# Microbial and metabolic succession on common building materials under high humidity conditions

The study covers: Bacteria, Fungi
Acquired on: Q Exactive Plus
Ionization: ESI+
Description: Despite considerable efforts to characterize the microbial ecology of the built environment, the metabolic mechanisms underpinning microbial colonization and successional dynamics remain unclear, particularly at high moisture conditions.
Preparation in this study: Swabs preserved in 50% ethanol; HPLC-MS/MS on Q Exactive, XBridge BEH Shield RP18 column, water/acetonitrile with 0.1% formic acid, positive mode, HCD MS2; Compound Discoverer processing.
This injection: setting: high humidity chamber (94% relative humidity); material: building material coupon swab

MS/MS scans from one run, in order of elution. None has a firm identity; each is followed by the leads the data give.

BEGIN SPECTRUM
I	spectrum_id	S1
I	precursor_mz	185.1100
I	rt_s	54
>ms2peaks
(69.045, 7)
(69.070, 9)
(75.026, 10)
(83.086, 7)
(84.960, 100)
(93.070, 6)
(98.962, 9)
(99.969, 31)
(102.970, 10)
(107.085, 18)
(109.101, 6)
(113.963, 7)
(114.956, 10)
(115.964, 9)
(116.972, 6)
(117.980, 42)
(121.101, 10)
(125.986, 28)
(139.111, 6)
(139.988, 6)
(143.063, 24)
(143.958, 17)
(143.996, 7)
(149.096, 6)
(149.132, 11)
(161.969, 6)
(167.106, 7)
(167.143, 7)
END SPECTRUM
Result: Mass differences fit C3H6 to 143.063. Fragments with one fitting formula: 149.132 C11H17+, 121.101 C9H13+, 109.101 C8H13+, 107.085 C8H11+, 93.070 C7H9+, 83.086 C6H11+, 69.070 C5H9+, 69.045 C3H5N2+. No formula scored well. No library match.

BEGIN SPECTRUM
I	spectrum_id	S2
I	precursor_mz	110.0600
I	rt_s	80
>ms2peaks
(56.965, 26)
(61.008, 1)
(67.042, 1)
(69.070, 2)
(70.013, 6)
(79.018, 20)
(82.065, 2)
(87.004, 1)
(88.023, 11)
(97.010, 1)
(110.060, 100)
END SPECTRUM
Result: Mass differences fit CH5N to 79.018. Fragments with one fitting formula: 82.065 C5H8N+, 79.018 C5H3O+. No formula scored well. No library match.

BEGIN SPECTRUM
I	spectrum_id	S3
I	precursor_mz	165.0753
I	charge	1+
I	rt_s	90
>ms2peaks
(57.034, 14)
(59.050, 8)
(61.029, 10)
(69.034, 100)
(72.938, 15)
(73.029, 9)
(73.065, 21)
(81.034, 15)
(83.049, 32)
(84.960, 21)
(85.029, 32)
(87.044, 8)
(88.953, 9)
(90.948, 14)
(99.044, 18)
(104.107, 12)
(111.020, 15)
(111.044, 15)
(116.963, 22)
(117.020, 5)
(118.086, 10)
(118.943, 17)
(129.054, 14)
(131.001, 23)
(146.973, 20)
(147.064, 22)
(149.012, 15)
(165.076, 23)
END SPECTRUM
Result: The ion is C6H13O5+. A better scan would help confirm this. Estimated probability 0.98.
Peak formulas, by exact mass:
- 57.034: C3H5O+
- 59.050: C3H7O+
- 61.029: C2H5O2+
- 69.034: C4H5O+ loss of C2H8O4
- 73.029: C3H5O2+ loss of C3H8O3
- 73.065: C4H9O+ loss of C2H4O4
- 81.034: C5H5O+ loss of CH8O4
- 83.049: C5H7O+ loss of CH6O4
- 85.029: C4H5O2+ loss of C2H8O3
- 87.044: C4H7O2+ loss of C2H6O3
- 99.044: C5H7O2+ loss of CH6O3
- 111.044: C6H7O2+ loss of 3 H2O
- 129.054: C6H9O3+ loss of 2 H2O
- 147.064: C6H11O4+ loss of H2O
- 165.076: precursor
Possible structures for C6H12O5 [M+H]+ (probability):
- 0.20 2-[(1R)-1,2-dihydroxyethyl]oxolane-3,4-diol, OCC(O)C1OCC(O)C1O
- 0.09 1,5-anhydro-glucitol, OCC1OCC(O)C(O)C1O
- 0.03 5-(hydroxymethyl)oxane-2,3,4-triol, OCC1COC(O)C(O)C1O
- 0.68 something else

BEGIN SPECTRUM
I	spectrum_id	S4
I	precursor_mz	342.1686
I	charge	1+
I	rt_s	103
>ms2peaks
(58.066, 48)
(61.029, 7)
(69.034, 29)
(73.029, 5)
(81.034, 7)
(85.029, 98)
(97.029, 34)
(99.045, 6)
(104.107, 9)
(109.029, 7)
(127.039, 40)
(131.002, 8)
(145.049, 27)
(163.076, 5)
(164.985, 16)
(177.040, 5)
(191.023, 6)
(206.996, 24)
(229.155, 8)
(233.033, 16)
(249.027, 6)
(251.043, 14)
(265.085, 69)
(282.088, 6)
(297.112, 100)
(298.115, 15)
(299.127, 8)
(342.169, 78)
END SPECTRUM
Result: Mass differences fit C2H7N to 297.112. Ranked ion formulas (unconfirmed): C20H24NO4+, score 0.85. Under C20H24NO4+: peaks explained: 299.127 C18H19O4+, 297.112 C18H17O4+, 265.085 C17H13O3+, 163.076 C10H11O2+, 145.049 C6H9O4+, 127.039 C6H7O3+, 109.029 C6H5O2+, 104.107 C5H14NO+, 99.045 C5H7O2+, 97.029 C5H5O2+, 85.029 C4H5O2+, 81.034 C5H5O+, 73.029 C3H5O2+, 69.034 C4H5O+, 61.029 C2H5O2+, 58.066 C3H8N+. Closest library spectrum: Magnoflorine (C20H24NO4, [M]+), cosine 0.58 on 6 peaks; too weak to name it.

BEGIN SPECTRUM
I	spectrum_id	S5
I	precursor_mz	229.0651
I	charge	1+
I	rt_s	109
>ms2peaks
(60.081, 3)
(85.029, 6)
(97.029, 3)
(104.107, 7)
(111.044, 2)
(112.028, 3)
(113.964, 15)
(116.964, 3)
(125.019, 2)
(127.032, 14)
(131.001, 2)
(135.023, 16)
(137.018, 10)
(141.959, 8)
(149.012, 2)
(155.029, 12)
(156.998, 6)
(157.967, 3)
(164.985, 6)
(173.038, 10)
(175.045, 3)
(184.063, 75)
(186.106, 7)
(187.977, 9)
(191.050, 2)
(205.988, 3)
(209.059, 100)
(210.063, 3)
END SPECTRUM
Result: Mass differences fit HF to 209.059. Fragments with one fitting formula: 85.029 C4H5O2+. No formula scored well. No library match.

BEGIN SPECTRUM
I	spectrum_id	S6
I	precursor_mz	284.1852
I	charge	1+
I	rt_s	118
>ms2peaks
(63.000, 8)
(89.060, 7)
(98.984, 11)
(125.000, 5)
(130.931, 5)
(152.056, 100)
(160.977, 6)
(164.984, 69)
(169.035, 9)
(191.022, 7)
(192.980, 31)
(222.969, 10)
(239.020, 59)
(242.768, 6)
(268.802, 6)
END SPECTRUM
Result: Tentative composition C15H26NO4+. This spectrum alone may not be enough to confirm it. Much of the strong signal is not assigned to this ion.

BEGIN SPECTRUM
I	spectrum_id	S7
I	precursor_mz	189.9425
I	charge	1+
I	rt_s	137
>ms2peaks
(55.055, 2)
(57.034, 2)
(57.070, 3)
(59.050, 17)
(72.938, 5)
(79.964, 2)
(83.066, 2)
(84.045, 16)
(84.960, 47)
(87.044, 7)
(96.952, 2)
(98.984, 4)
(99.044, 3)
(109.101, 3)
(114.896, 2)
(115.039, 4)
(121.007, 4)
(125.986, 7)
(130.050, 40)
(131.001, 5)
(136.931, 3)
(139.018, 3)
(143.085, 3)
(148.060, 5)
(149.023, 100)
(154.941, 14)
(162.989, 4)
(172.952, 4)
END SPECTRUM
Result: No formula scored well. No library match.

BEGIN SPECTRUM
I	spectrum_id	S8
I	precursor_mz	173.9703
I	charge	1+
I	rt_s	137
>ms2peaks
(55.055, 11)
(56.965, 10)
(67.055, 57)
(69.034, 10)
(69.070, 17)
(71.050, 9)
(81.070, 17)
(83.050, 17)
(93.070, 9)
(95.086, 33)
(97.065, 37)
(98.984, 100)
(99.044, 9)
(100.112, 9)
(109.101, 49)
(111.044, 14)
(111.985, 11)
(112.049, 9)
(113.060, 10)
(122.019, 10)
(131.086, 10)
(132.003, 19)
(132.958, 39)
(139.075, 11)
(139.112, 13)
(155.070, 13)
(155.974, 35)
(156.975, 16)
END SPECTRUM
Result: No formula scored well. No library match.

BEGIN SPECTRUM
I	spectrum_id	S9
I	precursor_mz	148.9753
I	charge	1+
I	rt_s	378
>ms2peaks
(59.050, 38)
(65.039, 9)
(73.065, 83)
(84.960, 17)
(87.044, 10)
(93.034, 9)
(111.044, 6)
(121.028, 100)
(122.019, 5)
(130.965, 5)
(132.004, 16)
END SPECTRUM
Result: Mass differences fit CH2O2 + H2O to 84.960. No formula scored well. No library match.

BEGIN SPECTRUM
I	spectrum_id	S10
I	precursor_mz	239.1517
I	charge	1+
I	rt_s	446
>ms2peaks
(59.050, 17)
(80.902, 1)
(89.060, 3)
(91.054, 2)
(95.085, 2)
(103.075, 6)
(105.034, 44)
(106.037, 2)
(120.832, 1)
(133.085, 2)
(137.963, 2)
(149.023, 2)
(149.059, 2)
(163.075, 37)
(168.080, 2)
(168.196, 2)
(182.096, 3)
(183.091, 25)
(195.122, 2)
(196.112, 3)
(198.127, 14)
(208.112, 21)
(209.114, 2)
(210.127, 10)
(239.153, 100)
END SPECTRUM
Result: Tentative composition C16H19N2+.

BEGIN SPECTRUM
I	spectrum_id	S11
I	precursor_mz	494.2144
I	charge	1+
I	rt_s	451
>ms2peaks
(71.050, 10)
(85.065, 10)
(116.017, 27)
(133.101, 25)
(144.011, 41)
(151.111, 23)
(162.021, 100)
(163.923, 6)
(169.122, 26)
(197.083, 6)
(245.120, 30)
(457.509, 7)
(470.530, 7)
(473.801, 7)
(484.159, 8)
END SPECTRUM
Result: C20H36N3O9S+; most likely C20H35N3O9S as [M+H]+. No structure assigned. Class: Carboxylic acids and derivatives. Estimated probability 0.88.
Peak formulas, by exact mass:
- 71.050: C4H7O+
- 85.065: C5H9O+
- 116.017: C4H6NOS+
- 133.101: C10H13+
- 144.011: C5H6NO2S+
- 151.111: C10H15O+
- 162.021: C5H8NO3S+
- 169.122: C10H17O2+
- 197.083: C7H17O4S+
- 245.120: C12H21O3S+
Possible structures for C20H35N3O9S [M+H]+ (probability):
- 0.18 NC(CCC(=O)NC(CSC(CCCCCCCO)CC(=O)O)C(=O)NCC(=O)O)C(=O)O (in silico)
- 0.82 something else

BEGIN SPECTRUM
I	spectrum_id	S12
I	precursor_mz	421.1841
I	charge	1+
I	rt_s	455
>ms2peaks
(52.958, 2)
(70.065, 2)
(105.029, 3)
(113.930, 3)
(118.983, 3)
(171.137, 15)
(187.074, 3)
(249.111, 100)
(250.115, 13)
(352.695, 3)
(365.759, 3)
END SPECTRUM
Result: Likely Lyoniresinol, COc1cc(C2c3c(cc(OC)c(O)c3OC)CC(CO)C2CO)cc(OC)c1O or a close isomer (C22H28O8, [M+H]+). Estimated probability 0.77.
Peak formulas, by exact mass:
- 171.137: C10H19O2+
- 249.111: C14H17O4+
Possible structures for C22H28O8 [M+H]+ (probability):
- 0.28 Lyoniresinol, COc1cc(C2c3c(cc(OC)c(O)c3OC)CC(CO)C2CO)cc(OC)c1O
- 0.72 something else

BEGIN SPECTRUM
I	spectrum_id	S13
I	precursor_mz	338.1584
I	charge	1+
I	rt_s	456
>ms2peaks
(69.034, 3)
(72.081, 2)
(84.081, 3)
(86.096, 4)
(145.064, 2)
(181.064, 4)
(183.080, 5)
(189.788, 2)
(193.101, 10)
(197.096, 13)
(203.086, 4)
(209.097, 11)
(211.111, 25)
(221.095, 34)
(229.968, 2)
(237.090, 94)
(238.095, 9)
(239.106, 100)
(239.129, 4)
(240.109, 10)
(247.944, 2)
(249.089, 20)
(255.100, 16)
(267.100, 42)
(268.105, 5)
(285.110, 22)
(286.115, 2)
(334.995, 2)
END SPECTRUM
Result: C17H24NO6+; most likely C17H20O6 as [M+NH4]+. No structure assigned. Estimated probability 0.87.
Peak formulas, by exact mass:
- 181.064: C13H9O+
- 183.080: C13H11O+
- 193.101: C15H13+
- 197.096: C14H13O+
- 209.097: C15H13O+
- 211.111: C15H15O+
- 221.095: C16H13O+
- 237.090: C16H13O2+
- 239.106: C16H15O2+ loss of CH9NO4
- 255.100: C16H15O3+ loss of CH9NO3
- 267.100: C17H15O3+ loss of H9NO3
- 285.110: C17H17O4+ loss of 2 H2O + NH3

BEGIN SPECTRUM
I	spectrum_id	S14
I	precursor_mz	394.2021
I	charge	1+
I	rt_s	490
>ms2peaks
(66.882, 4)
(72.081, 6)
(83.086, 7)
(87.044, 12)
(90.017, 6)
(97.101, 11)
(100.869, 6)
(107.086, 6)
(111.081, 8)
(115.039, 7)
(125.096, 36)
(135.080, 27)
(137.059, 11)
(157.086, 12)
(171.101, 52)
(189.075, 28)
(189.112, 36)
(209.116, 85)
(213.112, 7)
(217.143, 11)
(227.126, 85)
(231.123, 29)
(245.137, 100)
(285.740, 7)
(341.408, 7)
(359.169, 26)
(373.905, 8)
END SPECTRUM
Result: Fragments with one fitting formula: 157.086 C8H13O3+, 115.039 C5H7O3+, 111.081 C7H11O+, 107.086 C8H11+, 97.101 C7H13+, 87.044 C4H7O2+, 83.086 C6H11+, 72.081 C4H10N+. No formula scored well. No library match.

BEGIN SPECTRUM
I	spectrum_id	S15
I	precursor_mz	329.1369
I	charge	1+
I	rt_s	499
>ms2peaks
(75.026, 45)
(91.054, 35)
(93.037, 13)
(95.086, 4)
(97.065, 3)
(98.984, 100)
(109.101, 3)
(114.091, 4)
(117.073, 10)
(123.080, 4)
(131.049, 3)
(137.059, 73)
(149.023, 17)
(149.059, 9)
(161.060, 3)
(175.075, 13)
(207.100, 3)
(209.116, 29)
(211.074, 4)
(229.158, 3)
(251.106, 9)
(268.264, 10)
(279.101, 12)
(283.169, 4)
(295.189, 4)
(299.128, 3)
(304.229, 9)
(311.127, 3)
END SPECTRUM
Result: C19H21O5+; most likely C19H20O5 as [M+H]+. No structure assigned. Estimated probability 0.75.
Peak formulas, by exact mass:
- 91.054: C7H7+
- 95.086: C7H11+
- 137.059: C8H9O2+
- 149.023: C8H5O3+
- 149.059: C9H9O2+
- 175.075: C11H11O2+
- 209.116: C12H17O3+
- 251.106: C17H15O2+ loss of C2H6O3
- 279.101: C18H15O3+ loss of CH6O2

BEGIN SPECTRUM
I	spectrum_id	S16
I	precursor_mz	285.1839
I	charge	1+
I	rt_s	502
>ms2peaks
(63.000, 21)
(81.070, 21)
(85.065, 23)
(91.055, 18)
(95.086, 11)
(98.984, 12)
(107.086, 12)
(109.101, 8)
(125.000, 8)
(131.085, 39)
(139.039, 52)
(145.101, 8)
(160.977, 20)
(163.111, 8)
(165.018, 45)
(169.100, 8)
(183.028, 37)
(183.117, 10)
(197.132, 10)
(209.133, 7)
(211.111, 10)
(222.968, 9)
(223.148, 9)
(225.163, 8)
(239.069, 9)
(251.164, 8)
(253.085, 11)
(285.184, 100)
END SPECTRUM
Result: The ion is C19H25O2+. Estimated probability 0.91.
Peak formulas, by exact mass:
- 81.070: C6H9+
- 85.065: C5H9O+
- 91.055: C7H7+
- 95.086: C7H11+
- 107.086: C8H11+
- 109.101: C8H13+
- 131.085: C10H11+
- 145.101: C11H13+
- 163.111: C11H15O+
- 169.100: C13H13+
- 183.117: C14H15+
- 197.132: C15H17+ loss of C4H8O2
- 209.133: C16H17+ loss of C3H8O2
- 211.111: C15H15O+ loss of C4H10O
- 223.148: C17H19+ loss of C2H6O2
- 225.163: C17H21+ loss of C2H4O2
- 285.184: precursor

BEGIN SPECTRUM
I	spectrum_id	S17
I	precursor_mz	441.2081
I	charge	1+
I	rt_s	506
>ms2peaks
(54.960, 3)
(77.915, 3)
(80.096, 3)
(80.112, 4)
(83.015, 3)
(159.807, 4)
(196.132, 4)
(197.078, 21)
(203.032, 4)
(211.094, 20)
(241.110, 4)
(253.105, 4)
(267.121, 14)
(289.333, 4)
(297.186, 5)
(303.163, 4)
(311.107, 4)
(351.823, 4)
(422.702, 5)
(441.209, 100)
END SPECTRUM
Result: Tentative composition C20H34NaO9+.
Peak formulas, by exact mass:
- 197.078: C8H14NaO4+
- 203.032: C11H7O4+
- 211.094: C9H16NaO4+
- 441.209: precursor

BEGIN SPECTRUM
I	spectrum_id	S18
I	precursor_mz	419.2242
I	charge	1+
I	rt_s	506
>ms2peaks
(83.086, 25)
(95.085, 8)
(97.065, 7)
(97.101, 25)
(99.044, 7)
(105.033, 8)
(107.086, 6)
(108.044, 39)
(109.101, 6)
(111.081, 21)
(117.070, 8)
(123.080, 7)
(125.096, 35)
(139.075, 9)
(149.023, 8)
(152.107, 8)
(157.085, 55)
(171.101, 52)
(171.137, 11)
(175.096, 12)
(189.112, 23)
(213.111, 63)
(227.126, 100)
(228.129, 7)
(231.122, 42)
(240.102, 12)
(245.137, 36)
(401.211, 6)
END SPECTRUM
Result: Tentative composition C20H35O9+.
Peak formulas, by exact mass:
- 83.086: C6H11+
- 95.085: C7H11+
- 97.065: C6H9O+
- 97.101: C7H13+
- 99.044: C5H7O2+
- 105.033: C7H5O+
- 107.086: C8H11+
- 109.101: C8H13+
- 111.081: C7H11O+
- 117.070: C9H9+
- 123.080: C8H11O+
- 125.096: C8H13O+
- 139.075: C8H11O2+
- 149.023: C8H5O3+
- 157.085: C8H13O3+
- 171.101: C9H15O3+
- 171.137: C10H19O2+
- 175.096: C8H15O4+
- 189.112: C9H17O4+
- 213.111: C11H17O4+
- 227.126: C12H19O4+
- 231.122: C11H19O5+
- 245.137: C12H21O5+

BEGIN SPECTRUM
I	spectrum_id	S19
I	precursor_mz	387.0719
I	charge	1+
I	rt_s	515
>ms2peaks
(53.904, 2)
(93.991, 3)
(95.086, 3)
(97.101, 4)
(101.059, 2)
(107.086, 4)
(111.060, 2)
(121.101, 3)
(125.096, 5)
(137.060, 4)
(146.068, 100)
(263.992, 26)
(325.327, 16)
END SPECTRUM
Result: Likely COC(=O)c1ccccc1S(=O)(=O)NC(=O)Nc1nc(C)cc(C)n1 (C15H16N4O5S, [M+Na]+). Class: Organonitrogen compounds. Estimated probability 0.77.
Peak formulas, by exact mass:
- 97.101: C7H13+
- 125.096: C8H13O+
- 146.068: C6H9N3Na+
Possible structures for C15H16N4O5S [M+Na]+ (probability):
- 0.77 COC(=O)c1ccccc1S(=O)(=O)NC(=O)Nc1nc(C)cc(C)n1
- 0.23 something else
